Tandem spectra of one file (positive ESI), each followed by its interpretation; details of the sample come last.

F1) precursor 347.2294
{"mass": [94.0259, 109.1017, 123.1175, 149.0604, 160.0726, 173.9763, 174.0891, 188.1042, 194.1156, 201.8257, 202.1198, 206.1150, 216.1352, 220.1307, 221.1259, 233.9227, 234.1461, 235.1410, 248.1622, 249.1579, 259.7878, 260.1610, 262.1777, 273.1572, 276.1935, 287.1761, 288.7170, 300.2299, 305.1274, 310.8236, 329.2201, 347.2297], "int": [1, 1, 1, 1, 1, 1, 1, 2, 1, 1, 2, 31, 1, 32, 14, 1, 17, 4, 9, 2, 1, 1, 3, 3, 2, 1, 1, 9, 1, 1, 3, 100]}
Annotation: Best ion formula, uncertain: C18H32N2NaO3+. Confidence 0.56. Elutes at 14.7 min.
Peak formulas, by exact mass: 188.1042 C10H15NNaO+; 202.1198 C11H17NNaO+; 206.1150 C10H17NNaO2+; 220.1307 C11H19NNaO2+; 221.1259 C10H18N2NaO2+; 234.1461 C12H21NNaO2+; 235.1410 C11H20N2NaO2+; 248.1622 C13H23NNaO2+ (loss of C5H9NO); 249.1579 C12H22N2NaO2+ (loss of C6H10O); 262.1777 C14H25NNaO2+ (loss of C4H7NO); 273.1572 C14H22N2NaO2+ (loss of C4H10O); 276.1935 C15H27NNaO2+ (loss of C3H5NO); 329.2201 C18H30N2NaO2+ (loss of H2O); 347.2297 C18H32N2NaO3+ (precursor)

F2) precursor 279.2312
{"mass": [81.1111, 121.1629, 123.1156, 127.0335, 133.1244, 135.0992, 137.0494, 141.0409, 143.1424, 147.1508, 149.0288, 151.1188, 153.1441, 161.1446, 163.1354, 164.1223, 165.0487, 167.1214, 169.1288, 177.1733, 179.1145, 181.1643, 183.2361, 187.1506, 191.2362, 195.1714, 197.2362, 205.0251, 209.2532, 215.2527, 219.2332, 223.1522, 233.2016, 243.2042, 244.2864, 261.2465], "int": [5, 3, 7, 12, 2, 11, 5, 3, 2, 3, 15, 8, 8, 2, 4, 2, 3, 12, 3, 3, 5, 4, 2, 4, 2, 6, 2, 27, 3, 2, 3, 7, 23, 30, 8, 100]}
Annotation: Ion formula C18H31O2+; adduct and structure open. This scan alone may not settle the call. Some main peaks are unassigned, so the spectrum may be mixed. Elutes at 14.9 min.

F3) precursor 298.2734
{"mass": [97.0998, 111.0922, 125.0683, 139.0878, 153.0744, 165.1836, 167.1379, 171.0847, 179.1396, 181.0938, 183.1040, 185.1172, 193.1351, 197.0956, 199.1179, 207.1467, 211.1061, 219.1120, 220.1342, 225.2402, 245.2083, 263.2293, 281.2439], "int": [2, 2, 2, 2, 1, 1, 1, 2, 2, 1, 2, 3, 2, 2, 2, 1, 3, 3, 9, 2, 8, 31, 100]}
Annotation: Best ion formula, uncertain: C18H36NO2+. Elutes at 15.0 min.

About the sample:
Species: Homo sapiens
MS platform: LTQ Orbitrap Velos
Study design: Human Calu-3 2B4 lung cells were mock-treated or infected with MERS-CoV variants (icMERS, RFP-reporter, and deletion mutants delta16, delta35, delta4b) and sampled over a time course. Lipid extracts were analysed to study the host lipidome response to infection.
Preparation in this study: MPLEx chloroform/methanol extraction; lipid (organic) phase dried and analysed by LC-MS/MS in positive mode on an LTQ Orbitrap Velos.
Material: Calu-3 2B4 cells
Treatment: mock infection
Time: 3 hours
Method: lipidomics, positive mode
Dataset: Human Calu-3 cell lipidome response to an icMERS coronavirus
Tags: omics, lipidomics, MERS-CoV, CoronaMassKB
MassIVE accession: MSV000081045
